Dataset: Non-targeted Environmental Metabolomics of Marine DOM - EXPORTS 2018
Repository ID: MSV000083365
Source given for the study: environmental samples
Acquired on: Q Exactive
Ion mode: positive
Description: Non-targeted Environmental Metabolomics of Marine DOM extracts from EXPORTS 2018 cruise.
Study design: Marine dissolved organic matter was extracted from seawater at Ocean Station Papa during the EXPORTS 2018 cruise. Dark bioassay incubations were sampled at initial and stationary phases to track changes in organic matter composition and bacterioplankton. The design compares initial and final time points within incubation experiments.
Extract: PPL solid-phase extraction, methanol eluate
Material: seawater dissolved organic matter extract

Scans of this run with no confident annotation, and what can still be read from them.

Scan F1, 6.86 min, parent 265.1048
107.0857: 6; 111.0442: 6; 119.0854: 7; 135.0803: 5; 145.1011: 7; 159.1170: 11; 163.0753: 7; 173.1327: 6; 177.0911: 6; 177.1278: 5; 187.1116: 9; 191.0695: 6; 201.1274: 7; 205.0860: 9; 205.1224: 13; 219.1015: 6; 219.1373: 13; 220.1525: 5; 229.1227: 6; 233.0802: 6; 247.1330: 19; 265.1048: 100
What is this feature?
Likely formula C12H18O5 ([M+Na]+, ion C12H18NaO5+).
Fragment ions: m/z 107.0857 C8H11+ (loss of C4H7NaO5); m/z 111.0442 C6H7O2+ (loss of C6H11NaO3); m/z 119.0854 C9H11+ (loss of C3H7NaO5); m/z 135.0803 C9H11O+ (loss of C3H7NaO4); m/z 145.1011 C11H13+ (loss of CH5NaO5); m/z 163.0753 C10H11O2+ (loss of C2H7NaO3); m/z 177.0911 C11H13O2+ (loss of CH5NaO3); m/z 191.0695 C11H11O3+ (loss of CH7NaO2); m/z 205.0860 C12H13O3+ (loss of H5NaO2); m/z 265.1048 C12H18NaO5+ (precursor)

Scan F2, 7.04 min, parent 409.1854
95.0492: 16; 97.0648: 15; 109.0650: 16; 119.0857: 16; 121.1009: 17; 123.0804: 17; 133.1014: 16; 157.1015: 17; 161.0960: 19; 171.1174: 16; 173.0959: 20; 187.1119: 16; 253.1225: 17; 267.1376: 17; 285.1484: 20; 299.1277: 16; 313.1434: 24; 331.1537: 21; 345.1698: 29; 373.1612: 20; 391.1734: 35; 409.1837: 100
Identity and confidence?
Likely formula C21H28O8 ([M+H]+, ion C21H29O8+).
Fragment ions: m/z 95.0492 C6H7O+; m/z 97.0648 C6H9O+; m/z 109.0650 C7H9O+; m/z 119.0857 C9H11+; m/z 121.1009 C9H13+; m/z 133.1014 C10H13+; m/z 157.1015 C12H13+; m/z 161.0960 C11H13O+; m/z 171.1174 C13H15+; m/z 173.0959 C12H13O+; m/z 187.1119 C13H15O+; m/z 267.1376 C18H19O2+ (loss of C3H10O6); m/z 285.1484 C18H21O3+ (loss of C3H8O5); m/z 299.1277 C18H19O4+ (loss of C3H10O4); m/z 313.1434 C19H21O4+ (loss of C2H8O4); m/z 331.1537 C19H23O5+ (loss of C2H6O3); m/z 345.1698 C20H25O5+ (loss of CH2O2 + H2O); m/z 409.1837 C21H29O8+ (precursor)

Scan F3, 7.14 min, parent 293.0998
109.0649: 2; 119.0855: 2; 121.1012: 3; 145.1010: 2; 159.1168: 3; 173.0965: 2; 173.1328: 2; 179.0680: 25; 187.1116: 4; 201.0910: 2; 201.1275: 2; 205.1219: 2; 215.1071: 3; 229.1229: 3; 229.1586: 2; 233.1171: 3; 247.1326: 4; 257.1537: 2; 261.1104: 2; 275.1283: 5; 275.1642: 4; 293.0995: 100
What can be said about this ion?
By mass alone: 121.1012 C9H13+, 119.0855 C9H11+, 109.0649 C7H9O+. No confident formula. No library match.

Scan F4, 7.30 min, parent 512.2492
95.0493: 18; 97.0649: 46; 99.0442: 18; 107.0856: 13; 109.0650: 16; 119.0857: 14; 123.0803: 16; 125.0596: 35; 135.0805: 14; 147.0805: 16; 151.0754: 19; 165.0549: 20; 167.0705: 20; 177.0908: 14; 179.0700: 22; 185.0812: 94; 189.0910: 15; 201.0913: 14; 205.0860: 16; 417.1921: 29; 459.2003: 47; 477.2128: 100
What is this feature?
Tentative composition C25H38NO10+.
Fragment ions: m/z 95.0493 C6H7O+; m/z 97.0649 C6H9O+; m/z 99.0442 C5H7O2+; m/z 107.0856 C8H11+; m/z 109.0650 C7H9O+; m/z 119.0857 C9H11+; m/z 125.0596 C7H9O2+; m/z 135.0805 C9H11O+; m/z 147.0805 C10H11O+; m/z 151.0754 C9H11O2+; m/z 165.0549 C9H9O3+; m/z 167.0705 C9H11O3+; m/z 177.0908 C11H13O2+; m/z 179.0700 C10H11O3+; m/z 185.0812 C9H13O4+; m/z 189.0910 C12H13O2+; m/z 201.0913 C13H13O2+; m/z 205.0860 C12H13O3+; m/z 417.1921 C23H29O7+ (loss of C2H9NO3); m/z 459.2003 C25H31O8+ (loss of 2 H2O + NH3); m/z 477.2128 C25H33O9+ (loss of H2O + NH3)

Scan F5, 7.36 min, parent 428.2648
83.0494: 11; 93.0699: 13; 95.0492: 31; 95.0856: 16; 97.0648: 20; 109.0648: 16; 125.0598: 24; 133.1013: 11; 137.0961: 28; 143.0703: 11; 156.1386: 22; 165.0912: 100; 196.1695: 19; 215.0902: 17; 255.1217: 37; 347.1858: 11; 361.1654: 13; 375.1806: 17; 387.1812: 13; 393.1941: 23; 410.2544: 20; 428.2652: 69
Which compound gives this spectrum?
Tentative composition C22H38NO7+.
Fragment ions: m/z 83.0494 C5H7O+; m/z 93.0699 C7H9+; m/z 95.0492 C6H7O+; m/z 95.0856 C7H11+; m/z 97.0648 C6H9O+; m/z 109.0648 C7H9O+; m/z 125.0598 C7H9O2+; m/z 133.1013 C10H13+; m/z 137.0961 C9H13O+; m/z 143.0703 C7H11O3+; m/z 156.1386 C9H18NO+; m/z 165.0912 C10H13O2+; m/z 196.1695 C12H22NO+; m/z 347.1858 C20H27O5+ (loss of C2H11NO2); m/z 410.2544 C22H36NO6+ (loss of H2O); m/z 428.2652 C22H38NO7+ (precursor)

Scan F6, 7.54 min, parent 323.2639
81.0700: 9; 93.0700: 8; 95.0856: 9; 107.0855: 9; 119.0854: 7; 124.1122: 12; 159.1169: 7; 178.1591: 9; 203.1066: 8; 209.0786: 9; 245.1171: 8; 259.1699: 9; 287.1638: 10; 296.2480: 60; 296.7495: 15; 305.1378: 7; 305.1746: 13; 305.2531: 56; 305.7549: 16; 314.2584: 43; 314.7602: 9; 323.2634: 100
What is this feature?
Precursor loses H2O to 305.2531. By mass alone: 119.0854 C9H11+, 107.0855 C8H11+, 95.0856 C7H11+, 93.0700 C7H9+, 81.0700 C6H9+. No confident formula. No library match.

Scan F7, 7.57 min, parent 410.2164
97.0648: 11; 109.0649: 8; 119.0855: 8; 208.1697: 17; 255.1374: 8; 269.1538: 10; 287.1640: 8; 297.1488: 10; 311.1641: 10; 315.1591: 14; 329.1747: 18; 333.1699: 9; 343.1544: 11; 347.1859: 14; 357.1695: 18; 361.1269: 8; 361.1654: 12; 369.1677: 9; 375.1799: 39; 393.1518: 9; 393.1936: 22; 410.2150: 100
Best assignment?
Precursor loses H2O + NH3 to 375.1799. By mass alone: 119.0855 C9H11+, 109.0649 C7H9O+, 97.0648 C6H9O+. No confident formula. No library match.

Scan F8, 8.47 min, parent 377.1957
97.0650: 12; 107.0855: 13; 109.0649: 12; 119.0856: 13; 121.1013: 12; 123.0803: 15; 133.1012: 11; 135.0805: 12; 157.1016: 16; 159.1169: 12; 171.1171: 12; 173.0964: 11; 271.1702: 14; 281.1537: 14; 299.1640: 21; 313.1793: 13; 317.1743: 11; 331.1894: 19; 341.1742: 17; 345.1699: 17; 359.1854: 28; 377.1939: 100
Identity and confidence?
Likely formula C21H28O6 ([M+H]+, ion C21H29O6+).
Fragment ions: m/z 97.0650 C6H9O+; m/z 107.0855 C8H11+; m/z 109.0649 C7H9O+; m/z 119.0856 C9H11+; m/z 121.1013 C9H13+; m/z 133.1012 C10H13+; m/z 135.0805 C9H11O+; m/z 157.1016 C12H13+; m/z 159.1169 C12H15+; m/z 171.1171 C13H15+; m/z 173.0964 C12H13O+; m/z 271.1702 C18H23O2+ (loss of C3H6O4); m/z 281.1537 C19H21O2+ (loss of C2H8O4); m/z 299.1640 C19H23O3+ (loss of C2H6O3); m/z 313.1793 C20H25O3+ (loss of CH2O2 + H2O); m/z 317.1743 C19H25O4+ (loss of C2H4O2); m/z 341.1742 C21H25O4+ (loss of 2 H2O); m/z 345.1699 C20H25O5+ (loss of CH4O); m/z 359.1854 C21H27O5+ (loss of H2O); m/z 377.1939 C21H29O6+ (precursor)

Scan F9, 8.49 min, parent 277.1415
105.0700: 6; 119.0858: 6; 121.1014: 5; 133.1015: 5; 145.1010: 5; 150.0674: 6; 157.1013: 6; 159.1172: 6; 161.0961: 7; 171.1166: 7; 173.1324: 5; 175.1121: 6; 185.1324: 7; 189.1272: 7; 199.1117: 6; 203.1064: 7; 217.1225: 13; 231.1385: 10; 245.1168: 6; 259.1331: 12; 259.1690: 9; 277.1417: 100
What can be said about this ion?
By mass alone: 173.1324 C13H17+, 171.1166 C13H15+, 145.1010 C11H13+, 133.1015 C10H13+, 121.1014 C9H13+, 119.0858 C9H11+, 105.0700 C8H9+. No confident formula. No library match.

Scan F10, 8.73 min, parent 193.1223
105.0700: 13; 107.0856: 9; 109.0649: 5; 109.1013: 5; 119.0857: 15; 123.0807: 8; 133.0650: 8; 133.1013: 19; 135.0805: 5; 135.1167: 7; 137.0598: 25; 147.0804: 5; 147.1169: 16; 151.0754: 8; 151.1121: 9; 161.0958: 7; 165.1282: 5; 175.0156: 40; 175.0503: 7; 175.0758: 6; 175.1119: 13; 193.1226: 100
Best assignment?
Ion formula C12H17O2+; adduct and structure open.
Fragment ions: m/z 105.0700 C8H9+ (loss of C4H8O2); m/z 107.0856 C8H11+ (loss of C4H6O2); m/z 109.0649 C7H9O+ (loss of C5H8O); m/z 109.1013 C8H13+ (loss of C4H4O2); m/z 119.0857 C9H11+ (loss of C3H6O2); m/z 133.0650 C9H9O+ (loss of C3H8O); m/z 133.1013 C10H13+ (loss of C2H4O2); m/z 135.0805 C9H11O+ (loss of C3H6O); m/z 135.1167 C10H15+ (loss of C2H2O2); m/z 137.0598 C8H9O2+ (loss of C4H8); m/z 147.0804 C10H11O+ (loss of C2H6O); m/z 147.1169 C11H15+ (loss of CH2O2); m/z 151.0754 C9H11O2+ (loss of C3H6); m/z 151.1121 C10H15O+ (loss of C2H2O); m/z 161.0958 C11H13O+ (loss of CH4O); m/z 165.1282 C11H17O+ (loss of CO); m/z 175.1119 C12H15O+ (loss of H2O); m/z 193.1226 C12H17O2+ (precursor)

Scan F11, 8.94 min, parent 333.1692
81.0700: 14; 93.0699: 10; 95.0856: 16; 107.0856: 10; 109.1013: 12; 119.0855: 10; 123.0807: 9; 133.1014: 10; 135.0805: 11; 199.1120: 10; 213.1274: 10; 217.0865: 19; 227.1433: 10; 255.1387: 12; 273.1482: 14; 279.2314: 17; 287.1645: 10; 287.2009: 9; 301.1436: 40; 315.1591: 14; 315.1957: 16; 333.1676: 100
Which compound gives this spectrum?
Precursor loses H2O to 315.1591, CH4O to 301.1436, CH2O2 to 287.1645, C2H4O2 to 273.1482. By mass alone: 135.0805 C9H11O+, 133.1014 C10H13+, 119.0855 C9H11+, 109.1013 C8H13+, 107.0856 C8H11+, 95.0856 C7H11+, 93.0699 C7H9+, 81.0700 C6H9+. No confident formula. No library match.

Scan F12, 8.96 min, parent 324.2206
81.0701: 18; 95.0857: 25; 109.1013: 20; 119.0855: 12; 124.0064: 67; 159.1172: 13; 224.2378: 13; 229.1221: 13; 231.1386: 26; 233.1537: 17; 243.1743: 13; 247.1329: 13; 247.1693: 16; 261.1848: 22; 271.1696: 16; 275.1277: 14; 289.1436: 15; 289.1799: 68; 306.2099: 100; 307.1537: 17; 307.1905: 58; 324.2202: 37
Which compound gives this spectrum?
Precursor loses H2O to 306.2099. By mass alone: 159.1172 C12H15+, 119.0855 C9H11+, 109.1013 C8H13+, 95.0857 C7H11+, 81.0701 C6H9+. No confident formula. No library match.

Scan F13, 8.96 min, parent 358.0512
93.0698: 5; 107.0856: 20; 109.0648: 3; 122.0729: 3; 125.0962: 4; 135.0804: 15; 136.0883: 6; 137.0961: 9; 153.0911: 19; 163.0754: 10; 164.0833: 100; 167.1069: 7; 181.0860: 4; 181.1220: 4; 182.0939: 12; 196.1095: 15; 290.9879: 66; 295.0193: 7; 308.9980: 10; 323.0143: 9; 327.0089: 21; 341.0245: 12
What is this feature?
Tentative composition C15H17ClNO5S+.
Fragment ions: m/z 93.0698 C7H9+; m/z 107.0856 C8H11+; m/z 125.0962 C8H13O+; m/z 135.0804 C9H11O+; m/z 137.0961 C9H13O+; m/z 153.0911 C9H13O2+; m/z 163.0754 C10H11O2+ (loss of C5H6ClNO3S); m/z 167.1069 C10H15O2+ (loss of C5H2ClNO3S); m/z 181.0860 C10H13O3+ (loss of C5H4ClNO2S); m/z 196.1095 C11H16O3+•; m/z 290.9879 C14H8ClO3S+ (loss of CH9NO2); m/z 295.0193 C14H12ClO3S+ (loss of CH5NO2); m/z 308.9980 C14H10ClO4S+ (loss of CH7NO); m/z 323.0143 C15H12ClO4S+ (loss of H2O + NH3); m/z 327.0089 C14H12ClO5S+ (loss of CH5N); m/z 341.0245 C15H14ClO5S+ (loss of NH3)

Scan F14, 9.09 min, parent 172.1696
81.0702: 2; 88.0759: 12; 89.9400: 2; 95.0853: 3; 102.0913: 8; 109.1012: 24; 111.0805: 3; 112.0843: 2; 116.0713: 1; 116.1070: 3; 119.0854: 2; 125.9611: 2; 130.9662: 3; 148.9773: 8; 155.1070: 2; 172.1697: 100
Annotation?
Likely formula C10H21NO ([M+H]+, ion C10H22NO+). This scan alone may not settle the call.
Fragment ions: m/z 81.0702 C6H9+ (loss of C4H13NO); m/z 88.0759 C4H10NO+ (loss of C6H12); m/z 95.0853 C7H11+ (loss of C3H11NO); m/z 102.0913 C5H12NO+ (loss of C5H10); m/z 109.1012 C8H13+ (loss of C2H9NO); m/z 116.1070 C6H14NO+ (loss of C4H8); m/z 172.1697 C10H22NO+ (precursor)
Ranked candidates for C10H21NO [M+H]+: Decanamide, CCCCCCCCCC(N)=O, p=0.11; N,N-Dimethyloctanamide, CCCCCCCC(=O)N(C)C, p=0.06; none of these, p=0.83

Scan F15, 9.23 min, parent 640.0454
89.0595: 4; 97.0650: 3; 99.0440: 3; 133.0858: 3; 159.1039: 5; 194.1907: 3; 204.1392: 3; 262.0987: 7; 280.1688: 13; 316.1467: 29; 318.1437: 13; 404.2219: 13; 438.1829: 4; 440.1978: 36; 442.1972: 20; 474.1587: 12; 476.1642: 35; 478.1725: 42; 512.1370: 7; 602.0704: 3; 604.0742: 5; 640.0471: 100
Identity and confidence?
By mass alone: 133.0858 C6H13O3+, 99.0440 C5H7O2+, 97.0650 C6H9O+, 89.0595 C4H9O2+. No confident formula. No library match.

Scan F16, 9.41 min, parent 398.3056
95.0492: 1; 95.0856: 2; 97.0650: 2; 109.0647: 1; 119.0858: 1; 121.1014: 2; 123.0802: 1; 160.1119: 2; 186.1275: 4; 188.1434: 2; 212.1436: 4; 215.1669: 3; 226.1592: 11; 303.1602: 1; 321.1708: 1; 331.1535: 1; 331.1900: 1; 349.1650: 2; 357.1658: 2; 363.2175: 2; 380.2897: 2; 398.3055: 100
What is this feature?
Tentative composition C26H40NO2+.
Fragment ions: m/z 95.0492 C6H7O+; m/z 95.0856 C7H11+; m/z 97.0650 C6H9O+; m/z 109.0647 C7H9O+; m/z 119.0858 C9H11+; m/z 121.1014 C9H13+; m/z 160.1119 C11H14N+; m/z 186.1275 C13H16N+; m/z 188.1434 C13H18N+; m/z 212.1436 C15H18N+ (loss of C11H22O2); m/z 215.1669 C15H21N+•; m/z 226.1592 C16H20N+ (loss of C10H20O2); m/z 398.3055 C26H40NO2+ (precursor)

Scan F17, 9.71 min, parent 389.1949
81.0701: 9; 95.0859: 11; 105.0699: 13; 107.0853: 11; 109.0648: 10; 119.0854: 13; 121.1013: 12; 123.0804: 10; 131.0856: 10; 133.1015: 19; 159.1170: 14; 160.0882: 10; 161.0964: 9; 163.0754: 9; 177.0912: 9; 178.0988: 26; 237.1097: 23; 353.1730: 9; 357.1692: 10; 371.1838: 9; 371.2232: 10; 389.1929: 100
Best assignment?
Precursor loses H2O to 371.1838, CH4O to 357.1692, 2 H2O to 353.1730. By mass alone: 159.1170 C12H15+, 133.1015 C10H13+, 131.0856 C10H11+, 121.1013 C9H13+, 119.0854 C9H11+, 109.0648 C7H9O+, 107.0853 C8H11+, 105.0699 C8H9+, 95.0859 C7H11+, 81.0701 C6H9+. No confident formula. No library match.

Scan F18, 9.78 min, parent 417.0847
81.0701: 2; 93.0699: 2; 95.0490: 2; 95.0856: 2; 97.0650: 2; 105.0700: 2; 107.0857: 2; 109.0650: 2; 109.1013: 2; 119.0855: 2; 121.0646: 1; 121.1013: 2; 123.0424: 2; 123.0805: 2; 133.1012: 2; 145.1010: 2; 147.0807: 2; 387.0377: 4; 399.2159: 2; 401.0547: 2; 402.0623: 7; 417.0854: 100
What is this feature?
Candidate ion formulas, none certain: C17H21O10S+ (91% of fragment height). The first would be C17H20O10S as [M+H]+. Assuming C17H21O10S+: fragments: 401.0547 C16H17O10S+, 387.0377 C15H15O10S+, 147.0807 C10H11O+, 145.1010 C11H13+, 133.1012 C10H13+, 121.1013 C9H13+, 121.0646 C8H9O+, 119.0855 C9H11+, 109.1013 C8H13+, 109.0650 C7H9O+, 107.0857 C8H11+, 105.0700 C8H9+, 97.0650 C6H9O+, 95.0856 C7H11+, 95.0490 C6H7O+, 93.0699 C7H9+, 81.0701 C6H9+. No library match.

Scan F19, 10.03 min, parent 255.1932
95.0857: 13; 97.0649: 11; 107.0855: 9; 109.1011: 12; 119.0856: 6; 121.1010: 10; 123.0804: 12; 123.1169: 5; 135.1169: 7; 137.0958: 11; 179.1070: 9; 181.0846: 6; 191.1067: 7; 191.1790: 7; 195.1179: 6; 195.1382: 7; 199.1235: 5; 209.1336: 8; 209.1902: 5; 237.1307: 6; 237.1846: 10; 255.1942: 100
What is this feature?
Tentative composition C13H28NaO3+. Another ion of the same compound would help confirm this.

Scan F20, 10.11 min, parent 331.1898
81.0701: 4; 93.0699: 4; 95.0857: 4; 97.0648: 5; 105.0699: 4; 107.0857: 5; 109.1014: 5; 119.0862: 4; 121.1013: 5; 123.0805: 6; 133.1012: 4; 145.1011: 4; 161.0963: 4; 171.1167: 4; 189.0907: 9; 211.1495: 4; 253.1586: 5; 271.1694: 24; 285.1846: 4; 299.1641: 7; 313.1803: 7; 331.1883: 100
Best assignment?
Precursor loses H2O to 313.1803, CH4O to 299.1641, CH2O2 to 285.1846, C2H4O2 to 271.1694. Candidate ion formulas, none certain: C20H27O4+ (91% of fragment height). Assuming C20H27O4+: main product ions: 313.1803 C20H25O3+, 299.1641 C19H23O3+, 285.1846 C19H25O2+, 271.1694 C18H23O2+, 253.1586 C18H21O+, 189.0907 C12H13O2+, 171.1167 C13H15+, 161.0963 C11H13O+, 145.1011 C11H13+, 133.1012 C10H13+, 121.1013 C9H13+, 119.0862 C9H11+, 109.1014 C8H13+, 107.0857 C8H11+, 105.0699 C8H9+, 97.0648 C6H9O+, 95.0857 C7H11+, 93.0699 C7H9+, 81.0701 C6H9+. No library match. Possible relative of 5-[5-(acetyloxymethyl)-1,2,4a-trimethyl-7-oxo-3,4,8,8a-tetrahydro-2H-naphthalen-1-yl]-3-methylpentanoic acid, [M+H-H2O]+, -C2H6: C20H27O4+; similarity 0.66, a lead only.

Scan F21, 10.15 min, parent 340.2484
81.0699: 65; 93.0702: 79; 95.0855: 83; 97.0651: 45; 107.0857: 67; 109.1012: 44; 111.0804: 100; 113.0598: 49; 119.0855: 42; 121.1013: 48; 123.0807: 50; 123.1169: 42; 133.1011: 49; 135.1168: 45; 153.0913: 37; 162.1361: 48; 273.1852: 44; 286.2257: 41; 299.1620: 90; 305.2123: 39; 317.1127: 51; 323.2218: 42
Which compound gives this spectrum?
Likely formula C19H30O4 ([M+NH4]+, ion C19H34NO4+).
Fragment ions: m/z 81.0699 C6H9+; m/z 93.0702 C7H9+; m/z 95.0855 C7H11+; m/z 97.0651 C6H9O+; m/z 107.0857 C8H11+; m/z 109.1012 C8H13+; m/z 111.0804 C7H11O+; m/z 113.0598 C6H9O2+; m/z 119.0855 C9H11+; m/z 121.1013 C9H13+; m/z 123.1169 C9H15+; m/z 133.1011 C10H13+; m/z 135.1168 C10H15+; m/z 153.0913 C9H13O2+ (loss of C10H21NO2); m/z 273.1852 C18H25O2+ (loss of CH9NO2); m/z 305.2123 C19H29O3+ (loss of H2O + NH3); m/z 323.2218 C19H31O4+ (loss of NH3)

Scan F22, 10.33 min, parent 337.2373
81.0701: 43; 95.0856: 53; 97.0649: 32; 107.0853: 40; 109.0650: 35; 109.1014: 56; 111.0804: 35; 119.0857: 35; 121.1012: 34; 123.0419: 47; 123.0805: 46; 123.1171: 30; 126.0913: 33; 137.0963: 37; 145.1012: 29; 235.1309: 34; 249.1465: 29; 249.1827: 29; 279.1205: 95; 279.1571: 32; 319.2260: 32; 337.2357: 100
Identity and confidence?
Ion formula C20H33O4+; adduct and structure open.
Fragment ions: m/z 81.0701 C6H9+; m/z 95.0856 C7H11+; m/z 97.0649 C6H9O+; m/z 107.0853 C8H11+; m/z 109.0650 C7H9O+; m/z 109.1014 C8H13+; m/z 111.0804 C7H11O+; m/z 119.0857 C9H11+; m/z 121.1012 C9H13+; m/z 123.1171 C9H15+; m/z 137.0963 C9H13O+; m/z 145.1012 C11H13+ (loss of C9H20O4); m/z 319.2260 C20H31O3+ (loss of H2O); m/z 337.2357 C20H33O4+ (precursor)
